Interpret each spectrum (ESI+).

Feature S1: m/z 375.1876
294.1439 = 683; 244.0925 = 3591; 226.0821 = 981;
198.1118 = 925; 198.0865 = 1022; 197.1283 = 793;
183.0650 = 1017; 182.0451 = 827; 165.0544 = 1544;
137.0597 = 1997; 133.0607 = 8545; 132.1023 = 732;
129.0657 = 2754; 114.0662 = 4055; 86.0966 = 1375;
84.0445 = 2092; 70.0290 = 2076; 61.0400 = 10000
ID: Ion C15H27N4O7+, likely [M+H]+ of C15H26N4O7; structure open. A better scan would help confirm this. tR 44 s.
Peaks:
- 70.0290 C3H4NO+
- 84.0445 C4H6NO+
- 86.0966 C5H12N+
- 114.0662 C4H8N3O+
- 129.0657 C5H9N2O2+
- 132.1023 C6H14NO2+
- 133.0607 C4H9N2O3+
- 137.0597 C8H9O2+
- 165.0544 C9H9O3+
- 182.0451 C8H8NO4+
- 183.0650 C9H11O4+
- 197.1283 C10H17N2O2+
- 198.0865 C8H12N3O3+
- 198.1118 C10H16NO3+
- 226.0821 C9H12N3O4+
- 244.0925 C9H14N3O5+
- 294.1439 C14H20N3O4+

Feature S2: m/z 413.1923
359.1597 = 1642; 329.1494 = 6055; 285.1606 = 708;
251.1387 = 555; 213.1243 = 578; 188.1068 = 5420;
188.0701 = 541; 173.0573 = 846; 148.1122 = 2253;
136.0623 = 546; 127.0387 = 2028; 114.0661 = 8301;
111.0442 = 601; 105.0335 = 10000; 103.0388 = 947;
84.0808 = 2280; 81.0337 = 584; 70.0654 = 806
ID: Neutral losses: 3 H2O to 359.1597. Tentative formulas, best first: C20H25N6O4+ (score 0.52, explains 97%). If right, neutral C20H24N6O4, [M+H]+. Under C20H25N6O4+: fragments: 359.1597 C20H19N6O+, 285.1606 C17H21N2O2+, 251.1387 C13H19N2O3+, 213.1243 C10H17N2O3+, 188.1068 C12H14NO+, 188.0701 C11H10NO2+, 173.0573 C7H5N6+, 148.1122 C10H14N+, 136.0623 C5H6N5+, 127.0387 C6H7O3+, 114.0661 C4H8N3O+, 111.0442 C6H7O2+, 105.0335 C7H5O+, 103.0388 C4H7O3+, 84.0808 C5H10N+, 81.0337 C5H5O+, 70.0654 C4H8N+. tR 58 s.

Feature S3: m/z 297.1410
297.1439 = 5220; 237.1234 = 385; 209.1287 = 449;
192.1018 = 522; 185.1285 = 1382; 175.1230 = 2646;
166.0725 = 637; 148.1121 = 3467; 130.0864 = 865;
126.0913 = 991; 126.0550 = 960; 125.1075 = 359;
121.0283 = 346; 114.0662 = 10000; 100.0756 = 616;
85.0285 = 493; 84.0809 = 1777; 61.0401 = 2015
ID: By mass alone: 130.0864 C6H12NO2+, 126.0913 C7H12NO+, 126.0550 C6H8NO2+, 114.0662 C4H8N3O+, 100.0756 C5H10NO+, 84.0809 C5H10N+. Commonly read as 84.0809 (lysine or pipecolate immonium), though other structures fit. tR 36 s.

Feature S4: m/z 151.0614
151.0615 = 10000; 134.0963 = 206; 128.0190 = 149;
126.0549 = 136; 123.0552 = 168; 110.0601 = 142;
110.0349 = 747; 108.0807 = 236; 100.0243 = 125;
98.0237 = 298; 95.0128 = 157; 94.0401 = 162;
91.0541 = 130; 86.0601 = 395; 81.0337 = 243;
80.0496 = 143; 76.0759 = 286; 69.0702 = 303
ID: Composition C6H7N4O+; not identified further. tR 30 s.

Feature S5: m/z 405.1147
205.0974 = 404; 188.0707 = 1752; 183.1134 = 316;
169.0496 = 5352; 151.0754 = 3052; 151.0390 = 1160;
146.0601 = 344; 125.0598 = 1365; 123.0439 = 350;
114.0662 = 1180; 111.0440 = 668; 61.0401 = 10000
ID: Tentative composition C18H22NaO9+. Another ion of the same compound would help confirm this. tR 52 s.

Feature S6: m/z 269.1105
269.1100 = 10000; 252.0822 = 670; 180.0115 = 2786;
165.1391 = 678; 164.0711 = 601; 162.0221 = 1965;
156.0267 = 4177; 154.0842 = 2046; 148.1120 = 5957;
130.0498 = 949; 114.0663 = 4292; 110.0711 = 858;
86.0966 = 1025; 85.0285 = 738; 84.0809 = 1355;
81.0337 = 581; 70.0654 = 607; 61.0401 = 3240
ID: Composition C10H18N2NaO5+; not identified further. A better scan would help confirm this. tR 36 s.

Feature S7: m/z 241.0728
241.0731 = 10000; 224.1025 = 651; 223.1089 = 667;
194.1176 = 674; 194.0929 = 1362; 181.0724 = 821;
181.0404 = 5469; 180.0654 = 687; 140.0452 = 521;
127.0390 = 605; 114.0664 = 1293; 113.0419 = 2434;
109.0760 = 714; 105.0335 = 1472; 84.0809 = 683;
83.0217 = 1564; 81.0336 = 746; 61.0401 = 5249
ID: By mass alone: 109.0760 C6H9N2+, 84.0809 C5H10N+, 81.0336 C5H5O+. tR 56 s.

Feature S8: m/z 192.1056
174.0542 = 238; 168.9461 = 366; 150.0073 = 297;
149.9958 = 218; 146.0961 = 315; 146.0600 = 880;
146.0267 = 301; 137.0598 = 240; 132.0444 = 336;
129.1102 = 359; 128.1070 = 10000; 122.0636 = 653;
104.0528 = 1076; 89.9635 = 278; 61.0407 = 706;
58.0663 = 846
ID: Ion C8H18NO2S+, likely [M+H]+ of C8H17NO2S; structure open. tR 40 s.
Peaks:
- 104.0528 C4H10NS+
- 122.0636 C4H12NOS+
- 128.1070 C7H14NO+

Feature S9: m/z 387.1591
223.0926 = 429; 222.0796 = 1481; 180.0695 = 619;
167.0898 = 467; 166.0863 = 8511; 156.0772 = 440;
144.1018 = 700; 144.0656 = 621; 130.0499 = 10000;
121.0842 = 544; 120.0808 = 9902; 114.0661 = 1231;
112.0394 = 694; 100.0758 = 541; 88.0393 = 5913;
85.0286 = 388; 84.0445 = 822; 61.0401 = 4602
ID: By mass alone: 144.1018 C7H14NO2+, 144.0656 C6H10NO3+, 130.0499 C5H8NO3+, 120.0808 C8H10N+, 114.0661 C4H8N3O+, 112.0394 C5H6NO2+, 100.0758 C5H10NO+, 88.0393 C3H6NO2+, 84.0445 C4H6NO+. Commonly read as 120.0808 (phenylalanine immonium), though other structures fit. tR 30 s.

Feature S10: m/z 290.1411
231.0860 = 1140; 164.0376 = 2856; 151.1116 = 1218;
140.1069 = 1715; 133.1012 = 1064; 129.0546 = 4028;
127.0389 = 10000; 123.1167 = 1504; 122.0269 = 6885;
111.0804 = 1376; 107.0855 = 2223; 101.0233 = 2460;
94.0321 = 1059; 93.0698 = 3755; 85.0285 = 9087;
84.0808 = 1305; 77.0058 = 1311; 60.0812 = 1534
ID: Tentative formulas, best first: C13H24NO4S+ (score 0.86, explains 91%). If right, neutral C13H23NO4S, [M+H]+. Under C13H24NO4S+: main product ions: 164.0376 C5H10NO3S+, 151.1116 C10H15O+, 140.1069 C8H14NO+, 133.1012 C10H13+, 129.0546 C6H9O3+, 127.0389 C6H7O3+, 123.1167 C9H15+, 122.0269 C3H8NO2S+, 111.0804 C7H11O+, 107.0855 C8H11+, 101.0233 C4H5O3+, 94.0321 C2H8NOS+, 93.0698 C7H9+, 85.0285 C4H5O2+, 84.0808 C5H10N+, 77.0058 C2H5OS+, 60.0812 C3H10N+. tR 48 s.

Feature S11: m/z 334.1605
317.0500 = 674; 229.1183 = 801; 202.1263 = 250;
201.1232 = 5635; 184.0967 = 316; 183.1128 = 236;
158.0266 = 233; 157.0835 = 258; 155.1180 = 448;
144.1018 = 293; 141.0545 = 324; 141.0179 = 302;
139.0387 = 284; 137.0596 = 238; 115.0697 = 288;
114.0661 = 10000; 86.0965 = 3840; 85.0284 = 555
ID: Ion C13H24N3O7+, likely [M+H]+ of C13H23N3O7; structure open. A better scan would help confirm this. tR 29 s.
Peaks:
- 85.0284 C4H5O2+
- 86.0965 C5H12N+
- 114.0661 C4H8N3O+
- 155.1180 C8H15N2O+
- 201.1232 C9H17N2O3+
- 229.1183 C10H17N2O4+

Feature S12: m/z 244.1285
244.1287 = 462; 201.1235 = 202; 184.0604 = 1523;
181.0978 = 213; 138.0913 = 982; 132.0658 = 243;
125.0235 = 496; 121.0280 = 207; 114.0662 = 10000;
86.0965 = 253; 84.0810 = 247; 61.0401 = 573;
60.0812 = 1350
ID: Tentative composition C10H18N3O4+. Another ion of the same compound would help confirm this. tR 39 s.
Peaks:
- 60.0812 C3H10N+
- 114.0662 C4H8N3O+
- 125.0235 C6H5O3+
- 138.0913 C8H12NO+
- 184.0604 C8H10NO4+
- 244.1287 C10H18N3O4+ precursor

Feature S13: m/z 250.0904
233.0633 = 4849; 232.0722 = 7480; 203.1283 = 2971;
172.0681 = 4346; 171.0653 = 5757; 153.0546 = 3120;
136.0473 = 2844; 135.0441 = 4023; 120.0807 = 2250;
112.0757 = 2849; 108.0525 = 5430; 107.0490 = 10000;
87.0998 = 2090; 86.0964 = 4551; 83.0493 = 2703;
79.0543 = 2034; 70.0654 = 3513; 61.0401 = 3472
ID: Neutral losses: NH3 to 233.0633. By mass alone: 120.0807 C8H10N+, 112.0757 C6H10NO+, 107.0490 C7H7O+, 86.0964 C5H12N+, 83.0493 C5H7O+, 79.0543 C6H7+, 70.0654 C4H8N+. Commonly read as 120.0807 (phenylalanine immonium), 86.0964 (leucine or isoleucine immonium), 70.0654 (proline immonium), though other structures fit. tR 47 s.

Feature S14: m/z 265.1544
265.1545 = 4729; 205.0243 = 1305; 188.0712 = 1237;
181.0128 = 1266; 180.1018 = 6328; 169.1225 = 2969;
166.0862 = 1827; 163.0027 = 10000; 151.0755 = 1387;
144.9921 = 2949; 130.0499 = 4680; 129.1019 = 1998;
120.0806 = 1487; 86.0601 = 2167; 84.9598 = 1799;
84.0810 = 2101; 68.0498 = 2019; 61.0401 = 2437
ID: Tentative composition C14H21N2O3+. This spectrum alone may not be enough to confirm it. tR 56 s.
Peaks:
- 68.0498 C4H6N+
- 84.0810 C5H10N+
- 86.0601 C4H8NO+
- 120.0806 C8H10N+
- 129.1019 C6H13N2O+
- 130.0499 C5H8NO3+
- 151.0755 C9H11O2+
- 166.0862 C9H12NO2+
- 169.1225 C10H17O2+
- 180.1018 C10H14NO2+
- 188.0712 C11H10NO2+
- 265.1545 C14H21N2O3+ precursor

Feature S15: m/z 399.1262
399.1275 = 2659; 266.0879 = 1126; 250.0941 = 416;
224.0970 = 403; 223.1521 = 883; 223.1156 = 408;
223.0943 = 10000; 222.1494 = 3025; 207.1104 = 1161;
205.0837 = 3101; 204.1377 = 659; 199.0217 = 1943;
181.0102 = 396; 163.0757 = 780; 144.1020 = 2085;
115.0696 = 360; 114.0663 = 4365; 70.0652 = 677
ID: Neutral losses: C6H8O6 to 223.0943. By mass alone: 144.1020 C7H14NO2+, 70.0652 C4H8N+. tR 42 s.

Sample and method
Organism: Homo sapiens
MS platform: Q Exactive
Study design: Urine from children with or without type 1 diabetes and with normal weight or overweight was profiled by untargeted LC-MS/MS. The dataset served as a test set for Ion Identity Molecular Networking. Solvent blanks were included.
Material: urine
Method: C18 RP-UHPLC, positive mode, Q Exactive
Clinical group: type 1 diabetes, overweight
Study: IIN - Seed Urine Data
Repository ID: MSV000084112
